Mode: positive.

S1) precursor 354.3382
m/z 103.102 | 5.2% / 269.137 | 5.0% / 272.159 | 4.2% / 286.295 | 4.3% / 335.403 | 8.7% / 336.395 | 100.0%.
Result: Ion formula probably C22H44NO2+. This scan alone may not settle the call. Some main peaks are unassigned, so the spectrum may be mixed. RT = 27.1 min

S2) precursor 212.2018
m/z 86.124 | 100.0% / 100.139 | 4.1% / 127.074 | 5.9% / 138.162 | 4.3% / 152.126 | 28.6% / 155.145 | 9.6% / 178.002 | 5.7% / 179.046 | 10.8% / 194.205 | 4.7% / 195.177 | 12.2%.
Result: Ion formula probably C13H26NO+. This scan alone may not settle the call. Some main peaks are unassigned, so the spectrum may be mixed. RT = 27.2 min

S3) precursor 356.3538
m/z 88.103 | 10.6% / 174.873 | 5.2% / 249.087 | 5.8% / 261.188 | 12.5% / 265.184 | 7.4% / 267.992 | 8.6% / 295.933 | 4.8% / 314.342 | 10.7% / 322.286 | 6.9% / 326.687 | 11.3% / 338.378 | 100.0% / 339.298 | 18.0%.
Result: Ion formula probably C22H46NO2+. Some main peaks are unassigned, so the spectrum may be mixed. RT = 27.2 min

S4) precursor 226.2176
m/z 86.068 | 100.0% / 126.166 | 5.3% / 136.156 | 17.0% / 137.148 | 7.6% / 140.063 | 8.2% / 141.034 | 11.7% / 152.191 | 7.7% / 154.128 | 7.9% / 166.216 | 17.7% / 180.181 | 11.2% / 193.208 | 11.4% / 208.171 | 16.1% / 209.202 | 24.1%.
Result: Ion formula probably C14H28NO+. This scan alone may not settle the call. Some main peaks are unassigned, so the spectrum may be mixed. RT = 27.2 min

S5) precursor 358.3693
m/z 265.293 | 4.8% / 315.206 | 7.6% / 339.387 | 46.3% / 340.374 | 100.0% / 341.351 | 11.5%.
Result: Ion formula probably C22H48NO2+. Some main peaks are unassigned, so the spectrum may be mixed. RT = 27.2 min

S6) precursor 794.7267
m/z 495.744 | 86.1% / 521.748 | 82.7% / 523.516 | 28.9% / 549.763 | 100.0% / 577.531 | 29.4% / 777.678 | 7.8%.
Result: Ion formula probably C49H96NO6+. Some main peaks are unassigned, so the spectrum may be mixed. RT = 27.3 min

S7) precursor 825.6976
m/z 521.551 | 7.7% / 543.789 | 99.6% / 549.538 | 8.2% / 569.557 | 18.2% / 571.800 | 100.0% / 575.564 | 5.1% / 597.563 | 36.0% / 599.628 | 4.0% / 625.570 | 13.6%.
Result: The ion is C51H94NaO6+. This scan alone may not settle the call. Some main peaks are unassigned, so the spectrum may be mixed. RT = 27.3 min

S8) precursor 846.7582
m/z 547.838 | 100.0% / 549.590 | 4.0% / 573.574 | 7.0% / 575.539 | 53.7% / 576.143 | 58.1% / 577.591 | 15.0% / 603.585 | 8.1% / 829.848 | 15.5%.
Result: Ion formula probably C53H100NO6+. This scan alone may not settle the call. Some main peaks are unassigned, so the spectrum may be mixed. RT = 27.3 min

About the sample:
Sample origin: Homo sapiens
Mass spectrometer: LTQ Orbitrap Velos
Preparation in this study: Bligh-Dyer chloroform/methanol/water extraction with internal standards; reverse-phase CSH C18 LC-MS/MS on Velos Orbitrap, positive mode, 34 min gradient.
Sample: time: 48 h; strain: HEK293T; treatment: viral protein NSP6 plasmid; material: cells
Dataset: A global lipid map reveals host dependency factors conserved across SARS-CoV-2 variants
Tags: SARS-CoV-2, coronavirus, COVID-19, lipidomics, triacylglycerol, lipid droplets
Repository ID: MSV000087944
